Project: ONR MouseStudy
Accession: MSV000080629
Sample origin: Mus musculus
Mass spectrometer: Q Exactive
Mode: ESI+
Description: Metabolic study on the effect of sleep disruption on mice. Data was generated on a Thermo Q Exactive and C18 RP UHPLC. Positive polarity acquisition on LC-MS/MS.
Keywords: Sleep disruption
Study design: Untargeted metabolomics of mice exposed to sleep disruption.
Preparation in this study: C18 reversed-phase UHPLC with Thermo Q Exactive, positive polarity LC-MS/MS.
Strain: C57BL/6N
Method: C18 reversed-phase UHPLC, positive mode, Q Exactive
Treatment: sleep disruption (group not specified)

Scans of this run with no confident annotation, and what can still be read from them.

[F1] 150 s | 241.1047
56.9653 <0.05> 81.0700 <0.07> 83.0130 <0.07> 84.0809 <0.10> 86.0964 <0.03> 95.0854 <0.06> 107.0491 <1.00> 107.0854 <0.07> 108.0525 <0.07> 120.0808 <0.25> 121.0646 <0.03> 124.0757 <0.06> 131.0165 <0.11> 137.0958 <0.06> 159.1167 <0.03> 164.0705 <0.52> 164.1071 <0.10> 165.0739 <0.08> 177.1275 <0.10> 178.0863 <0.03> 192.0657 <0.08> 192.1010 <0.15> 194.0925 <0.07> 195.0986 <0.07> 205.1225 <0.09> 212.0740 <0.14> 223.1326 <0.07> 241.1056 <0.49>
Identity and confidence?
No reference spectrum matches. Formula: undetermined. Low-mass fragments fit 120.0808 C8H10N+, 95.0854 C7H11+, 84.0809 C5H10N+, 81.0700 C6H9+. Commonly read as 120.0808 (phenylalanine immonium), though other structures fit.

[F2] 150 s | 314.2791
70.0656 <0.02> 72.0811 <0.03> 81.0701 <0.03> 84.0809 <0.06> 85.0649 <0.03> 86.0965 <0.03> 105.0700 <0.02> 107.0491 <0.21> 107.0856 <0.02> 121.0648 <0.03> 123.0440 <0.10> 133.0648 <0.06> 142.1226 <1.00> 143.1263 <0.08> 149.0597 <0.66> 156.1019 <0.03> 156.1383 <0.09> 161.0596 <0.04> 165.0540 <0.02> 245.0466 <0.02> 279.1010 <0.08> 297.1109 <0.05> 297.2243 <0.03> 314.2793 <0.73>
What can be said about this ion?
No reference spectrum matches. Candidate ion formulas, none certain: C17H36N3O2+ 0.78. If right, neutral C17H35N3O2, [M+H]+. Under C17H36N3O2+: assigned ions: 156.1383 C9H18NO+, 149.0597 C9H9O2+, 142.1226 C8H16NO+, 133.0648 C9H9O+, 123.0440 C7H7O2+, 107.0491 C7H7O+, 84.0809 C5H10N+.

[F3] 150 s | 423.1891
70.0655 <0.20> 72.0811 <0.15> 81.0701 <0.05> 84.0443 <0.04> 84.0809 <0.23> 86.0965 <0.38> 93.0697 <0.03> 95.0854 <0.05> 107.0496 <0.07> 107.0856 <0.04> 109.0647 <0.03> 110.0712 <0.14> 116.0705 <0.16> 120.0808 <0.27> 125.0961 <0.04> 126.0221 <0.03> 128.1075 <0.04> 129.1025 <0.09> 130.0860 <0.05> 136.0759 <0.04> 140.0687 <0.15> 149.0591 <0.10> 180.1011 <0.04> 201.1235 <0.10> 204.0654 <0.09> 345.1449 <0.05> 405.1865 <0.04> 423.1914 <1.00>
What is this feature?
Ion C22H28N2NaO5+, likely [M+Na]+ of C22H28N2O5; structure open. Another ion of the same compound would help confirm this. Estimated probability 0.79.
Peak assignments: 423.1914 C22H28N2NaO5+ (precursor) | 204.0654 C11H10NO3+ | 201.1235 C9H17N2O3+ | 180.1011 C10H14NO2+ | 149.0591 C9H9O2+ | 140.0687 C5H11NNaO2+ | 136.0759 C8H10NO+ | 130.0860 C6H12NO2+ | 129.1025 C6H13N2O+ | 128.1075 C7H14NO+ | 125.0961 C8H13O+ | 120.0808 C8H10N+ | 116.0705 C5H10NO2+ | 109.0647 C7H9O+ | 107.0856 C8H11+ | 107.0496 C7H7O+ | 95.0854 C7H11+ | 93.0697 C7H9+ | 86.0965 C5H12N+ | 84.0809 C5H10N+ | 84.0443 C4H6NO+ | 81.0701 C6H9+ | 72.0811 C4H10N+ | 70.0655 C4H8N+

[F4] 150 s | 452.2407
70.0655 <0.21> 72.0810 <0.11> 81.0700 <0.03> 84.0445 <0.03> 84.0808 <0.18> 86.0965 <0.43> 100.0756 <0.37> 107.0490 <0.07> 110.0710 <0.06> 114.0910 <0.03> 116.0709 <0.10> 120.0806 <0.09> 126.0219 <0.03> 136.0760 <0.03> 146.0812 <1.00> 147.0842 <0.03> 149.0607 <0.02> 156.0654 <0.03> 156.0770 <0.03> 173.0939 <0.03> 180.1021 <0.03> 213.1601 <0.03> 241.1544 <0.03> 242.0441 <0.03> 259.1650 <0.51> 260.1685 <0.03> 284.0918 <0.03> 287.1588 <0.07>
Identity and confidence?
Ion C22H34N3O7+, likely [M+H]+ of C22H33N3O7; structure open. Likely class: Carboxylic acids and derivatives. Estimated probability 0.87.
Peak assignments: 287.1588 C13H23N2O5+ | 259.1650 C12H23N2O4+ | 146.0812 C6H12NO3+ | 120.0806 C8H10N+ | 116.0709 C5H10NO2+ | 110.0710 C5H8N3+ | 107.0490 C7H7O+ | 100.0756 C5H10NO+ | 86.0965 C5H12N+ | 84.0808 C5H10N+ | 72.0810 C4H10N+ | 70.0655 C4H8N+

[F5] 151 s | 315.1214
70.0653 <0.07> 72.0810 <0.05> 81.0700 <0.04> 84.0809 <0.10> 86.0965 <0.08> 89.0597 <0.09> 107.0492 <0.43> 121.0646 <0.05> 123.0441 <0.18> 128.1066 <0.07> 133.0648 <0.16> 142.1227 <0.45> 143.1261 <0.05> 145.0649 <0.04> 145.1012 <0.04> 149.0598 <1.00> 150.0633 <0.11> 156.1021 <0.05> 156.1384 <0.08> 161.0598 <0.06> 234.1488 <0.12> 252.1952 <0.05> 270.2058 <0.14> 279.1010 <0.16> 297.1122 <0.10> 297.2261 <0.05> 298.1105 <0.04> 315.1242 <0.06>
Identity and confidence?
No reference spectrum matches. Formula: undetermined. Mass differences fit 2 H2O to 279.1010. Low-mass fragments fit 156.1384 C9H18NO+, 142.1227 C8H16NO+, 89.0597 C4H9O2+, 86.0965 C5H12N+, 84.0809 C5H10N+, 72.0810 C4H10N+, 70.0653 C4H8N+.

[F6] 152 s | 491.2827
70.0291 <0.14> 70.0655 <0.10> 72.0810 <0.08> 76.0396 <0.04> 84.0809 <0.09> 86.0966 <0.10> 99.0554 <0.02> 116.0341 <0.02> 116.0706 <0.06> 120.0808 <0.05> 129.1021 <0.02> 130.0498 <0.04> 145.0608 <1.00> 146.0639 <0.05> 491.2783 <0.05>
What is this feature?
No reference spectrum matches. Formula: undetermined. Low-mass fragments fit 145.0608 C5H9N2O3+, 116.0706 C5H10NO2+, 86.0966 C5H12N+, 84.0809 C5H10N+, 72.0810 C4H10N+, 70.0655 C4H8N+, 70.0291 C3H4NO+.

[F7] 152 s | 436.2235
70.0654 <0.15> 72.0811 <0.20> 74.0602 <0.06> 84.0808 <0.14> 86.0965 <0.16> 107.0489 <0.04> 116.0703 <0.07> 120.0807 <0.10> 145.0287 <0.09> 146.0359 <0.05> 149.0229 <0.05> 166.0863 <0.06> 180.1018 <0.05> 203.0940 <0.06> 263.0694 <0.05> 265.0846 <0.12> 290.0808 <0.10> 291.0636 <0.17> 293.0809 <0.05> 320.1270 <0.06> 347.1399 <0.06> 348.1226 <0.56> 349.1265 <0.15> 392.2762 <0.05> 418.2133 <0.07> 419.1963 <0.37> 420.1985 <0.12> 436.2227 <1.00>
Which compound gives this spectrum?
Ion C25H30N3O4+, likely [M+H]+ of C25H29N3O4; structure open. Estimated probability 0.88.
Structure candidates for C25H29N3O4 [M+H]+, most likely first: Cadabicine, O=C1C=Cc2ccc(O)c(c2)Oc2ccc(cc2)C=CC(=O)NCCCNCCCCN1 (22%) | O=C1C=Cc2ccc(cc2)Oc2cc(ccc2O)C=CC(=O)NCCCNCCCCN1 (in silico) (6%) | other (72%)
Peak assignments: 436.2227 C25H30N3O4+ (precursor) | 419.1963 C25H27N2O4+ | 418.2133 C25H28N3O3+ | 348.1226 C21H18NO4+ | 347.1399 C21H19N2O3+ | 320.1270 C20H18NO3+ | 293.0809 C18H13O4+ | 290.0808 C18H12NO3+ | 263.0694 C17H11O3+ | 203.0940 C12H13NO2+• | 180.1018 C10H14NO2+ | 166.0863 C9H12NO2+ | 149.0229 C8H5O3+ | 145.0287 C9H5O2+ | 120.0807 C8H10N+ | 116.0703 C5H10NO2+ | 107.0489 C7H7O+ | 86.0965 C5H12N+ | 84.0808 C5H10N+ | 74.0602 C3H8NO+ | 72.0811 C4H10N+ | 70.0654 C4H8N+

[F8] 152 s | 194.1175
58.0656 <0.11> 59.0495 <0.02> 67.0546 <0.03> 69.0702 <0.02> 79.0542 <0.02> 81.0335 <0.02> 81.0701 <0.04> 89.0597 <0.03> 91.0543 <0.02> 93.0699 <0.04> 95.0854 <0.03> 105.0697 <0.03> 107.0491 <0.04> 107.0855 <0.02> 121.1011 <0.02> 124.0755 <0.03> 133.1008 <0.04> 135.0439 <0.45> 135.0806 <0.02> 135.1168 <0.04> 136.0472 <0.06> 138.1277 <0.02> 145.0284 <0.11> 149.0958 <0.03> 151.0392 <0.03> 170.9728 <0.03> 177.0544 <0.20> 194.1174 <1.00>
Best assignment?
Best ion formula, uncertain: C11H16NO2+. Estimated probability 0.79.
Structure candidates for C11H16NO2 [M]+, most likely first: (4-carboxyphenyl)methyl-trimethylazanium, C[N+](C)(C)Cc1ccc(C(=O)O)cc1 (16%) | other (84%)
Peak assignments: 194.1174 C11H16NO2+ (precursor) | 149.0958 C10H13O+ | 138.1277 C9H16N+ | 135.1168 C10H15+ | 135.0806 C9H11O+ | 135.0439 C8H7O2+ | 124.0755 C7H10NO+ | 107.0855 C8H11+ | 107.0491 C7H7O+ | 105.0697 C8H9+ | 95.0854 C7H11+ | 93.0699 C7H9+ | 91.0543 C7H7+ | 81.0701 C6H9+ | 81.0335 C5H5O+ | 79.0542 C6H7+ | 69.0702 C5H9+ | 67.0546 C5H7+ | 59.0495 C3H7O+ | 58.0656 C3H8N+

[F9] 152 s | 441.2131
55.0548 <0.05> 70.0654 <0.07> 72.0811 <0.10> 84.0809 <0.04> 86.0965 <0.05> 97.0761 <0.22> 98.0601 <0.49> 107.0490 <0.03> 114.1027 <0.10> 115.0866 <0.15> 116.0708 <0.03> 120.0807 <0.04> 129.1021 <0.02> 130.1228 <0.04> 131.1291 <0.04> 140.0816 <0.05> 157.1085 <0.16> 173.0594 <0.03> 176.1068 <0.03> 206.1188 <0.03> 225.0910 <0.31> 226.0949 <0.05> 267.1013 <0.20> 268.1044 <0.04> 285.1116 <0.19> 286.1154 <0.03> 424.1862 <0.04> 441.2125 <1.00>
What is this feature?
Ion C23H29N4O5+, likely [M+H]+ of C23H28N4O5; structure open. Estimated probability 0.77.
Structure candidates for C23H28N4O5 [M+H]+, most likely first: N=C(N)NCCCCNC(=O)C1c2cc(CCC(=O)O)ccc2OC1c1ccc(O)cc1 (in silico) (13%) | N=C(N)NCCCCNC(=O)C1C(c2ccc(O)cc2)C(C(=O)O)C1c1ccc(O)cc1 (in silico) (3%) | other (84%)
Peak assignments: 441.2125 C23H29N4O5+ (precursor) | 424.1862 C23H26N3O5+ | 285.1116 C17H17O4+ | 267.1013 C17H15O3+ | 225.0910 C15H13O2+ | 176.1068 C11H14NO+ | 173.0594 C11H9O2+ | 157.1085 C6H13N4O+ | 140.0816 C6H10N3O+ | 131.1291 C5H15N4+ | 130.1228 C7H16NO+ | 129.1021 C6H13N2O+ | 120.0807 C8H10N+ | 116.0708 C5H10NO2+ | 115.0866 C5H11N2O+ | 114.1027 C5H12N3+ | 107.0490 C7H7O+ | 98.0601 C5H8NO+ | 97.0761 C5H9N2+ | 86.0965 C5H12N+ | 84.0809 C5H10N+ | 72.0811 C4H10N+ | 70.0654 C4H8N+ | 55.0548 C4H7+

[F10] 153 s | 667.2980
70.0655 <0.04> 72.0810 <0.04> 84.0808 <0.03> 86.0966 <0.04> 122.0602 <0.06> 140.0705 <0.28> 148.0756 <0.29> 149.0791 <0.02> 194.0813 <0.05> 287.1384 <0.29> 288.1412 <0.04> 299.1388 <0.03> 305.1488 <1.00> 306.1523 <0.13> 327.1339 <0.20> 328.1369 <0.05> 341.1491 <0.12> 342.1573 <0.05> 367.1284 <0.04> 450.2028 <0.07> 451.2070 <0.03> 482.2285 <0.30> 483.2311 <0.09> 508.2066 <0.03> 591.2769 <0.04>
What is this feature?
Ion C34H43N4O10+, likely [M+H]+ of C34H42N4O10; structure open. Estimated probability 0.76.
Structure candidates for C34H42N4O10 [M+H]+, most likely first: COC(=O)C1C(=O)c2c([nH]c(CC3NC(=O)C(C)=C3CCO)c2C)C1c1[nH]c(CC2NC(=O)C(C(O)CO)=C2C)c(C)c1CCC(=O)O (in silico) (7%) | Cc1c(C=O)[nH]c(Cc2[nH]c3c(c2C)C(=O)C(C(=O)O)C3c2[nH]c(CC3NC(=O)C(C(O)CO)C3C)c(C)c2CCC(=O)O)c1CCO (in silico) (3%) | other (90%)
Peak assignments: 482.2285 C26H32N3O6+ | 450.2028 C25H28N3O5+ | 367.1284 C20H19N2O5+ | 341.1491 C19H21N2O4+ | 327.1339 C18H19N2O4+ | 305.1488 C16H21N2O4+ | 287.1384 C16H19N2O3+ | 194.0813 C10H12NO3+ | 148.0756 C9H10NO+ | 140.0705 C7H10NO2+ | 122.0602 C7H8NO+ | 86.0966 C5H12N+ | 72.0810 C4H10N+ | 70.0655 C4H8N+

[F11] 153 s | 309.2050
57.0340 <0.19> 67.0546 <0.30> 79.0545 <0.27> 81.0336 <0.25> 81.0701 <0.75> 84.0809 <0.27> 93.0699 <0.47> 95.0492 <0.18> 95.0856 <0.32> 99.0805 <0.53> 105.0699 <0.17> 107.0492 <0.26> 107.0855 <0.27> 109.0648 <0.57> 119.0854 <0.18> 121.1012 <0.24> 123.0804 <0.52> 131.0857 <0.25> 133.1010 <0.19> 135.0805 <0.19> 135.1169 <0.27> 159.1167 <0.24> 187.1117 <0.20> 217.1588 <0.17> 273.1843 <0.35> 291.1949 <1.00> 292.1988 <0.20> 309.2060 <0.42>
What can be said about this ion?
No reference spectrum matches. Formula: undetermined. Mass differences fit H2O to 291.1949, 2 H2O to 273.1843. Low-mass fragments fit 159.1167 C12H15+, 135.1169 C10H15+, 131.0857 C10H11+, 119.0854 C9H11+, 107.0855 C8H11+, 105.0699 C8H9+, 95.0856 C7H11+, 93.0699 C7H9+, 84.0809 C5H10N+, 81.0701 C6H9+, 81.0336 C5H5O+, 79.0545 C6H7+, 67.0546 C5H7+, 57.0340 C3H5O+. Commonly read as 84.0809 (lysine or pipecolate immonium), though other structures fit.

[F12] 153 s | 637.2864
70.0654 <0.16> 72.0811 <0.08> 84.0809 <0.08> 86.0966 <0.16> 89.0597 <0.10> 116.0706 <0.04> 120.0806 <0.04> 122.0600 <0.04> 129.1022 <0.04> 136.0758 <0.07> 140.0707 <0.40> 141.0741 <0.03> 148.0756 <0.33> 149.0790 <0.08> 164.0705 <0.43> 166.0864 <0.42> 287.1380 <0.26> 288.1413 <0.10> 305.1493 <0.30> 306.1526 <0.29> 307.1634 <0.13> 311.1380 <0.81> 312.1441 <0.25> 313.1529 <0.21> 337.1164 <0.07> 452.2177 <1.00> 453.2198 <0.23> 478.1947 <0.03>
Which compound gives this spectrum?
Best ion formula, uncertain: C33H41N4O9+. Estimated probability 0.74.
Peak assignments: 452.2177 C25H30N3O5+ | 337.1164 C19H17N2O4+ | 313.1529 C18H21N2O3+ | 311.1380 C18H19N2O3+ | 307.1634 C16H23N2O4+ | 305.1493 C16H21N2O4+ | 287.1380 C16H19N2O3+ | 166.0864 C9H12NO2+ | 164.0705 C9H10NO2+ | 148.0756 C9H10NO+ | 140.0707 C7H10NO2+ | 136.0758 C8H10NO+ | 122.0600 C7H8NO+ | 120.0806 C8H10N+ | 86.0966 C5H12N+ | 84.0809 C5H10N+ | 72.0811 C4H10N+ | 70.0654 C4H8N+

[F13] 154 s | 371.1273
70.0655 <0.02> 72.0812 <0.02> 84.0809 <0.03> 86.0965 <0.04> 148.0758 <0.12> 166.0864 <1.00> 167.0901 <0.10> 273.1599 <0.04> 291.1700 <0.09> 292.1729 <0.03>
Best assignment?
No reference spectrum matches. Candidate ion formulas, none certain: C16H23N2O6S+ 0.17.

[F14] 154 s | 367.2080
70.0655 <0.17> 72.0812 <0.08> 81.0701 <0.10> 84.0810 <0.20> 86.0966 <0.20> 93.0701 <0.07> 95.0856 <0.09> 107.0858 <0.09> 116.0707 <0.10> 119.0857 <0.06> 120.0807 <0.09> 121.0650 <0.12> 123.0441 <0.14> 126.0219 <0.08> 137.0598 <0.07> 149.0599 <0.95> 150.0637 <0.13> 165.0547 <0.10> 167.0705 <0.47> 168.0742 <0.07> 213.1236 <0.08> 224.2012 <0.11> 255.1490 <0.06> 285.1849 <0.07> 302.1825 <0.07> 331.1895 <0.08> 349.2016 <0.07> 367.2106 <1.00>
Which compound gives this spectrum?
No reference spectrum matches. Candidate ion formulas, none certain: C15H31N2O8+ 0.11. Low-mass fragments fit 123.0441 C7H7O2+, 121.0650 C8H9O+, 120.0807 C8H10N+, 119.0857 C9H11+, 116.0707 C5H10NO2+, 107.0858 C8H11+, 95.0856 C7H11+, 93.0701 C7H9+, 86.0966 C5H12N+, 84.0810 C5H10N+, 81.0701 C6H9+, 72.0812 C4H10N+, 70.0655 C4H8N+. Commonly read as 86.0966 (leucine or isoleucine immonium), 84.0810 (lysine or pipecolate immonium), 70.0655 (proline immonium), though other structures fit.

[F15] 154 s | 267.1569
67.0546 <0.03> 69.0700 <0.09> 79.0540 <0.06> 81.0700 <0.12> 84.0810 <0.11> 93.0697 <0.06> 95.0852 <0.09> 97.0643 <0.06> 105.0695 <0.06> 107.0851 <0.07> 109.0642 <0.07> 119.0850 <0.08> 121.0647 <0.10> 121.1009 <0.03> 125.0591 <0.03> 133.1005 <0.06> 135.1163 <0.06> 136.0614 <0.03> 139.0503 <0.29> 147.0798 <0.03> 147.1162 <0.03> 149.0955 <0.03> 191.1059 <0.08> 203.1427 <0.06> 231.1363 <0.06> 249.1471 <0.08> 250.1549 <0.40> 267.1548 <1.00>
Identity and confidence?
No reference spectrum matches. Formula: undetermined. Mass differences fit H2O to 249.1471, 2 H2O to 231.1363. Low-mass fragments fit 147.1162 C11H15+, 135.1163 C10H15+, 119.0850 C9H11+, 107.0851 C8H11+, 105.0695 C8H9+, 95.0852 C7H11+, 93.0697 C7H9+, 84.0810 C5H10N+, 81.0700 C6H9+, 79.0540 C6H7+, 69.0700 C5H9+, 67.0546 C5H7+. Commonly read as 84.0810 (lysine or pipecolate immonium), though other structures fit.

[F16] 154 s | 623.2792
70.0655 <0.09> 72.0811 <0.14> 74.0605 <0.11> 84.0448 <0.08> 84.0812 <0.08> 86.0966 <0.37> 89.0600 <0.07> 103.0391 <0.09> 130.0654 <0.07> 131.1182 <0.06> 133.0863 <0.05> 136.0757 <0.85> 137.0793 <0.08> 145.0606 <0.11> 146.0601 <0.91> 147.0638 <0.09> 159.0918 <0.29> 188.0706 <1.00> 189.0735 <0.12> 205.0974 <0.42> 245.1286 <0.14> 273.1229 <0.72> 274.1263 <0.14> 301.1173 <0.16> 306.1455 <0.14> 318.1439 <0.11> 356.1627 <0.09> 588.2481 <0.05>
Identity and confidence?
Best ion formula, uncertain: C31H39N6O8+. Estimated probability 0.76.
Peak assignments: 588.2481 C31H34N5O7+ | 318.1439 C16H20N3O4+ | 306.1455 C15H20N3O4+ | 301.1173 C16H17N2O4+ | 273.1229 C15H17N2O3+ | 245.1286 C14H17N2O2+ | 205.0974 C11H13N2O2+ | 188.0706 C11H10NO2+ | 159.0918 C10H11N2+ | 146.0601 C9H8NO+ | 145.0606 C5H9N2O3+ | 136.0757 C8H10NO+ | 131.1182 C6H15N2O+ | 130.0654 C9H8N+ | 103.0391 C4H7O3+ | 86.0966 C5H12N+ | 84.0812 C5H10N+ | 84.0448 C4H6NO+ | 74.0605 C3H8NO+ | 72.0811 C4H10N+ | 70.0655 C4H8N+

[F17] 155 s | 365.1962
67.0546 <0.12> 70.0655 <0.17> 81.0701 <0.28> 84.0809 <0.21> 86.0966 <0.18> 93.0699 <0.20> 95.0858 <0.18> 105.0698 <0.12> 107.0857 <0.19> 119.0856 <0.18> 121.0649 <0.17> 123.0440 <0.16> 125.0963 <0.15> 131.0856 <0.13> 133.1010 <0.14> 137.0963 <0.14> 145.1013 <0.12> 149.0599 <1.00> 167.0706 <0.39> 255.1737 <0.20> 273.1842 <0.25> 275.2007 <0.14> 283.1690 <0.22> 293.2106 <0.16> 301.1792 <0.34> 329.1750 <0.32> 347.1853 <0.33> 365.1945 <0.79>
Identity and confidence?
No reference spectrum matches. Formula: undetermined. Mass differences fit H2O to 347.1853, 2 H2O to 329.1750, CH2O2 + H2O to 301.1792. Low-mass fragments fit 145.1013 C11H13+, 137.0963 C9H13O+, 131.0856 C10H11+, 125.0963 C8H13O+, 121.0649 C8H9O+, 119.0856 C9H11+, 107.0857 C8H11+, 105.0698 C8H9+, 95.0858 C7H11+, 93.0699 C7H9+, 86.0966 C5H12N+, 84.0809 C5H10N+, 81.0701 C6H9+, 70.0655 C4H8N+, 67.0546 C5H7+. Commonly read as 86.0966 (leucine or isoleucine immonium), 84.0809 (lysine or pipecolate immonium), 70.0655 (proline immonium), though other structures fit.

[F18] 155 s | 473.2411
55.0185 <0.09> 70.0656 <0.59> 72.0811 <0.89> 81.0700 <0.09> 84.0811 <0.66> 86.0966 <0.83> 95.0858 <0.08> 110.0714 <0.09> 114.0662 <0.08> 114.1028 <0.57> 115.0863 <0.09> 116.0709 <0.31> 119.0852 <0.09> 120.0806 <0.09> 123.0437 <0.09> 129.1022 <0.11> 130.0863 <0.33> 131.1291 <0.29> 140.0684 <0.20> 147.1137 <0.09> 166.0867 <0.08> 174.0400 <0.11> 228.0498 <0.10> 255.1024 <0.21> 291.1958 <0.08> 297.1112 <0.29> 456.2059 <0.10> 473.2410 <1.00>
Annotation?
Ion C24H33N4O6+, likely [M+H]+ of C24H32N4O6; structure open. This scan alone may not settle the call. Estimated probability 0.81.
Peak assignments: 473.2410 C24H33N4O6+ (precursor) | 297.1112 C18H17O4+ | 291.1958 C18H27O3+ | 255.1024 C16H15O3+ | 228.0498 C9H10NO6+ | 174.0400 C6H8NO5+ | 166.0867 C9H12NO2+ | 147.1137 C6H15N2O2+ | 140.0684 C5H8N4O+• | 131.1291 C5H15N4+ | 130.0863 C6H12NO2+ | 129.1022 C6H13N2O+ | 123.0437 C7H7O2+ | 120.0806 C8H10N+ | 119.0852 C9H11+ | 116.0709 C5H10NO2+ | 115.0863 C5H11N2O+ | 114.1028 C5H12N3+ | 114.0662 C4H8N3O+ | 110.0714 C5H8N3+ | 95.0858 C7H11+ | 86.0966 C5H12N+ | 84.0811 C5H10N+ | 81.0700 C6H9+ | 72.0811 C4H10N+ | 70.0656 C4H8N+ | 55.0185 C3H3O+

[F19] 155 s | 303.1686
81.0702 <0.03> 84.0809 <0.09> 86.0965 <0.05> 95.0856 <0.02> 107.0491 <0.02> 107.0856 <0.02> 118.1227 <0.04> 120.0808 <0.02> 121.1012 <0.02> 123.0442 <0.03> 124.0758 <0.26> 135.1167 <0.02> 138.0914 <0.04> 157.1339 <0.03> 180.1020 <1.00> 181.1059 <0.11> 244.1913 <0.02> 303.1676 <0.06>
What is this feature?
Best ion formula, uncertain: C17H23N2O3+. Estimated probability 0.53.
Peak assignments: 303.1676 C17H23N2O3+ (precursor) | 180.1020 C10H14NO2+ | 138.0914 C8H12NO+ | 124.0758 C7H10NO+ | 86.0965 C5H12N+ | 84.0809 C5H10N+
